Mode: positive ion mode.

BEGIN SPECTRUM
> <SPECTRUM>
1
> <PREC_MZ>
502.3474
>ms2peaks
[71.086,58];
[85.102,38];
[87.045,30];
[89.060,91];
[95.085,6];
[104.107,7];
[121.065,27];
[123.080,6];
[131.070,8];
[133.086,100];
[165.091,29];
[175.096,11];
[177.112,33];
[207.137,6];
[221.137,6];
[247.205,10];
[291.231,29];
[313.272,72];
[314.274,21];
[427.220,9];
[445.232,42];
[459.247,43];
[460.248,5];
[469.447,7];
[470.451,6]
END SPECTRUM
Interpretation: Low-mass fragments fit 131.070 C6H11O3+, 121.065 C8H9O+, 104.107 C5H14NO+, 95.085 C7H11+, 89.060 C4H9O2+, 87.045 C4H7O2+, 85.102 C6H13+, 71.086 C5H11+. Often a marker: 89.060 (polyethylene glycol unit); isomers are possible. RT = 17.5 min

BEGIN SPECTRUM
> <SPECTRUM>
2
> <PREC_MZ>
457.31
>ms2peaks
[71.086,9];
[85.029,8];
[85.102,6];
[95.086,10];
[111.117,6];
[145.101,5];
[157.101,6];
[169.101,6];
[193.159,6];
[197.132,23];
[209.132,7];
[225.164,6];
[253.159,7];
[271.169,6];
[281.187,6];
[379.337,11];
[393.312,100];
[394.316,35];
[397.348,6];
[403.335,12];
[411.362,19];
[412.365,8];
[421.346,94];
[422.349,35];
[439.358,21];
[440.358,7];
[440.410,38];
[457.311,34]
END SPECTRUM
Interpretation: Low-mass fragments fit 169.101 C13H13+, 157.101 C12H13+, 145.101 C11H13+, 111.117 C8H15+, 95.086 C7H11+, 85.102 C6H13+, 85.029 C4H5O2+, 71.086 C5H11+. RT = 17.5 min

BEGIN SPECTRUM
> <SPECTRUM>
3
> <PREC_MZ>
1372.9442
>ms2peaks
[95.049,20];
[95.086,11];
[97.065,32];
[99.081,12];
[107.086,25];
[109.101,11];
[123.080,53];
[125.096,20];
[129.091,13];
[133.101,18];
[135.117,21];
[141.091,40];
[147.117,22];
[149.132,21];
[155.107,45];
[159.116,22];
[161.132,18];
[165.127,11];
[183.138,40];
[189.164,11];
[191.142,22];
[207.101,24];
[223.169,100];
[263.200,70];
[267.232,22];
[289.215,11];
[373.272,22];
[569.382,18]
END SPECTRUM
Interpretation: Low-mass fragments fit 155.107 C9H15O2+, 149.132 C11H17+, 147.117 C11H15+, 135.117 C10H15+, 129.091 C7H13O2+, 125.096 C8H13O+, 109.101 C8H13+, 107.086 C8H11+, 99.081 C6H11O+, 97.065 C6H9O+, 95.086 C7H11+, 95.049 C6H7O+. RT = 17.5 min

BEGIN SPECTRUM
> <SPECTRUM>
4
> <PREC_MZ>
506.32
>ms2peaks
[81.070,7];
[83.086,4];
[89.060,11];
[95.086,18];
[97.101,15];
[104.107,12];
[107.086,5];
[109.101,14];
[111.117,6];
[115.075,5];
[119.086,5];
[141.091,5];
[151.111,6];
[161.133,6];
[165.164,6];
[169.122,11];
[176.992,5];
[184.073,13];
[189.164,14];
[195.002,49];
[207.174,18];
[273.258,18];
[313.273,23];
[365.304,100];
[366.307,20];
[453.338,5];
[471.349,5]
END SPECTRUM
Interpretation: Low-mass fragments fit 165.164 C12H21+, 161.133 C12H17+, 119.086 C9H11+, 111.117 C8H15+, 109.101 C8H13+, 107.086 C8H11+, 104.107 C5H14NO+, 97.101 C7H13+, 95.086 C7H11+, 89.060 C4H9O2+, 81.070 C6H9+. RT = 17.6 min

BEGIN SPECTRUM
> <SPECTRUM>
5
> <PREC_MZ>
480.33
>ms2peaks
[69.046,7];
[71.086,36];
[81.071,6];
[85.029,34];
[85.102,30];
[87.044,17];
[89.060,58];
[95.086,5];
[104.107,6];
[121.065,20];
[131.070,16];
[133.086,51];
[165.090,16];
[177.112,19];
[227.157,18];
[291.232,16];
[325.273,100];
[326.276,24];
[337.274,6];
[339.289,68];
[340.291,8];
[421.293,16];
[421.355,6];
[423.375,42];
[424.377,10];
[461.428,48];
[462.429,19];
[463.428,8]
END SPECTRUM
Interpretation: Low-mass fragments fit 121.065 C8H9O+, 104.107 C5H14NO+, 95.086 C7H11+, 89.060 C4H9O2+, 87.044 C4H7O2+, 85.102 C6H13+, 85.029 C4H5O2+, 81.071 C6H9+, 71.086 C5H11+, 69.046 C3H5N2+. Often a marker: 89.060 (polyethylene glycol unit); isomers are possible. RT = 17.6 min

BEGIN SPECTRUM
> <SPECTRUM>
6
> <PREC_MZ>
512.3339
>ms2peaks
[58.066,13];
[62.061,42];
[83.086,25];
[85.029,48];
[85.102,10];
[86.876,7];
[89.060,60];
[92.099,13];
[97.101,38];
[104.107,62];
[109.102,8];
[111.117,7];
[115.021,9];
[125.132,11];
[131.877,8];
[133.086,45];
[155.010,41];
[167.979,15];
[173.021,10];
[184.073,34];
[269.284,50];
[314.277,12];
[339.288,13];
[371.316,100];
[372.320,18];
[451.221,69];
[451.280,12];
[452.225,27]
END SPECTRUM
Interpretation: Low-mass fragments fit 133.086 C6H13O3+, 125.132 C9H17+, 111.117 C8H15+, 109.102 C8H13+, 104.107 C5H14NO+, 97.101 C7H13+, 89.060 C4H9O2+, 85.102 C6H13+, 85.029 C4H5O2+, 83.086 C6H11+, 62.061 C2H8NO+, 58.066 C3H8N+. Often a marker: 133.086 (polyethylene glycol unit), 104.107 (choline), 89.060 (polyethylene glycol unit); isomers are possible. RT = 17.6 min

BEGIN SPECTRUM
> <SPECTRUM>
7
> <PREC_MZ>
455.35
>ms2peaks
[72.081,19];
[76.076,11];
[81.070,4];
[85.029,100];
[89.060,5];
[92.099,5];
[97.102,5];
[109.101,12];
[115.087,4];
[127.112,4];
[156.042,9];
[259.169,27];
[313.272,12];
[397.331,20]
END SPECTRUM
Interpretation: Low-mass fragments fit 109.101 C8H13+, 85.029 C4H5O2+, 76.076 C3H10NO+, 72.081 C4H10N+. RT = 17.7 min

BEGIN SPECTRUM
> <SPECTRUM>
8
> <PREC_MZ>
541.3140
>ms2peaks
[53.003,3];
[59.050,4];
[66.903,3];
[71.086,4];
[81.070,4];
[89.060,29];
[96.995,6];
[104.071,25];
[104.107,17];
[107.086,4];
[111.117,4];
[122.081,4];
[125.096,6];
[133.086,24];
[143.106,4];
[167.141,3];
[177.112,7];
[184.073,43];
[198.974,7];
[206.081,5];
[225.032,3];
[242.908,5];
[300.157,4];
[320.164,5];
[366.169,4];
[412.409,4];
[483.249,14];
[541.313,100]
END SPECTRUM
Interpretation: Low-mass fragments fit 111.117 C8H15+, 107.086 C8H11+, 104.107 C5H14NO+, 104.071 C4H10NO2+, 89.060 C4H9O2+, 81.070 C6H9+, 71.086 C5H11+, 59.050 C3H7O+. Often a marker: 104.107 (choline), 89.060 (polyethylene glycol unit); isomers are possible. RT = 17.7 min

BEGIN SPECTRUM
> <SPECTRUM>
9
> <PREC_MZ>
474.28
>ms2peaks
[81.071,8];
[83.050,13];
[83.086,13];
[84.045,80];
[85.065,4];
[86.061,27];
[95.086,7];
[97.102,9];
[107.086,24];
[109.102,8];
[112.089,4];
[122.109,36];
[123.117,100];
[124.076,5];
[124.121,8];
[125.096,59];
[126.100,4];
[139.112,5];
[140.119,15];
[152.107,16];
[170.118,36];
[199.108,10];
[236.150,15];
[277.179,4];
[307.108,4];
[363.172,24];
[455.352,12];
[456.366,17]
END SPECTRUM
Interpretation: Low-mass fragments fit 125.096 C8H13O+, 123.117 C9H15+, 109.102 C8H13+, 107.086 C8H11+, 97.102 C7H13+, 95.086 C7H11+, 86.061 C4H8NO+, 84.045 C4H6NO+, 83.086 C6H11+, 83.050 C5H7O+, 81.071 C6H9+. Often a marker: 84.045 (glutamate or glutamine fragment); isomers are possible. RT = 17.7 min

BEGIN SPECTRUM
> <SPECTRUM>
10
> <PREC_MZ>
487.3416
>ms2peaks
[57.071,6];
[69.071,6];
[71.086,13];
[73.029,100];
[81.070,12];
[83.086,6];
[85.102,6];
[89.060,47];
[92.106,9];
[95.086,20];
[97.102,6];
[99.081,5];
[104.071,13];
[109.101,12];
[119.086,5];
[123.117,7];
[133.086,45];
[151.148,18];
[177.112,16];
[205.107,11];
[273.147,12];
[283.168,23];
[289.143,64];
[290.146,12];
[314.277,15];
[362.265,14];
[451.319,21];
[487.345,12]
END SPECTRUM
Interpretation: Low-mass fragments fit 151.148 C11H19+, 123.117 C9H15+, 119.086 C9H11+, 109.101 C8H13+, 104.071 C4H10NO2+, 97.102 C7H13+, 95.086 C7H11+, 89.060 C4H9O2+, 85.102 C6H13+, 83.086 C6H11+, 81.070 C6H9+, 73.029 C3H5O2+, 71.086 C5H11+, 69.071 C5H9+, 57.071 C4H9+. Often a marker: 89.060 (polyethylene glycol unit); isomers are possible. RT = 17.7 min

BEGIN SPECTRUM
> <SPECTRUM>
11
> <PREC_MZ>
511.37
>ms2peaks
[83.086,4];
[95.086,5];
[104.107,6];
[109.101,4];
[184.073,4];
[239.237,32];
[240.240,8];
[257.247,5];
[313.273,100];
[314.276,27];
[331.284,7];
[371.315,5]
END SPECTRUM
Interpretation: Low-mass fragments fit 104.107 C5H14NO+, 95.086 C7H11+. RT = 17.7 min

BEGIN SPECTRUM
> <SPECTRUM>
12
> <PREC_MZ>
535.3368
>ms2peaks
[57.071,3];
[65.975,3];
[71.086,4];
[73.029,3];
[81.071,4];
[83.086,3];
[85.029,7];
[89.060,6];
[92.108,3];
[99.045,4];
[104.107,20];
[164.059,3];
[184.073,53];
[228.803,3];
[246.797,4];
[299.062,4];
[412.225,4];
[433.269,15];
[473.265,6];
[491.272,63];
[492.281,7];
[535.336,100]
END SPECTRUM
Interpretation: Low-mass fragments fit 104.107 C5H14NO+, 99.045 C5H7O2+, 89.060 C4H9O2+, 85.029 C4H5O2+, 83.086 C6H11+, 81.071 C6H9+, 71.086 C5H11+. Often a marker: 104.107 (choline); isomers are possible. RT = 17.7 min

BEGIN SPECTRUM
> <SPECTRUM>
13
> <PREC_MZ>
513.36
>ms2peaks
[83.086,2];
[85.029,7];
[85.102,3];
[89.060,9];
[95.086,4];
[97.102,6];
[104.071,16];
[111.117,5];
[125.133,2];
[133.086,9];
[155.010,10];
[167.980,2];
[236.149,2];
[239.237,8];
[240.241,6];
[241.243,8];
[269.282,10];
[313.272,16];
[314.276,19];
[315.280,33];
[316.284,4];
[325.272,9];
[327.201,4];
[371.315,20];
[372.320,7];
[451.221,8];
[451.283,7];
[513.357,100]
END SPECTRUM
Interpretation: Low-mass fragments fit 125.133 C9H17+, 111.117 C8H15+, 104.071 C4H10NO2+, 97.102 C7H13+, 95.086 C7H11+, 89.060 C4H9O2+, 85.102 C6H13+, 85.029 C4H5O2+, 83.086 C6H11+. Often a marker: 89.060 (polyethylene glycol unit); isomers are possible. RT = 17.8 min

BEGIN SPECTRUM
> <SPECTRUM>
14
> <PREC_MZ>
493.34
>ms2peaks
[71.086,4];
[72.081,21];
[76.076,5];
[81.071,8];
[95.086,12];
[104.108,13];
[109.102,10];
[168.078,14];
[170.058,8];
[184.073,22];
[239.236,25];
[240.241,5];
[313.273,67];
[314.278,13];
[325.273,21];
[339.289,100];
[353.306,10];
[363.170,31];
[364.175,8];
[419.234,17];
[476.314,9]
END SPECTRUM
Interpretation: Low-mass fragments fit 109.102 C8H13+, 104.108 C5H14NO+, 95.086 C7H11+, 81.071 C6H9+, 72.081 C4H10N+. RT = 17.8 min

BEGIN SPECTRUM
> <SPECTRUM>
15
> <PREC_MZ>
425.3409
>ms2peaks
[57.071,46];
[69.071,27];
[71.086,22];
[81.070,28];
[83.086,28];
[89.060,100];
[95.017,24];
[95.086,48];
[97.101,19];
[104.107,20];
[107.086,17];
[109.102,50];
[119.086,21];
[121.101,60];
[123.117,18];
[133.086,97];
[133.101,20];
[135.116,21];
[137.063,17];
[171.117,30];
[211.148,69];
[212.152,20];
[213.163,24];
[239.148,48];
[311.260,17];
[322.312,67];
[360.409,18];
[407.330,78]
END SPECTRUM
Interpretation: Low-mass fragments fit 171.117 C13H15+, 133.101 C10H13+, 123.117 C9H15+, 121.101 C9H13+, 119.086 C9H11+, 109.102 C8H13+, 107.086 C8H11+, 104.107 C5H14NO+, 97.101 C7H13+, 95.086 C7H11+, 89.060 C4H9O2+, 83.086 C6H11+, 81.070 C6H9+, 69.071 C5H9+. Often a marker: 104.107 (choline), 89.060 (polyethylene glycol unit); isomers are possible. RT = 17.8 min

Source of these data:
Source: Theonella swinhoei
Mass spectrometer: Q Exactive
Preparation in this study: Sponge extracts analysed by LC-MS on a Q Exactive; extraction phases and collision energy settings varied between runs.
Project: Theonella swinhoei (white chemotype)
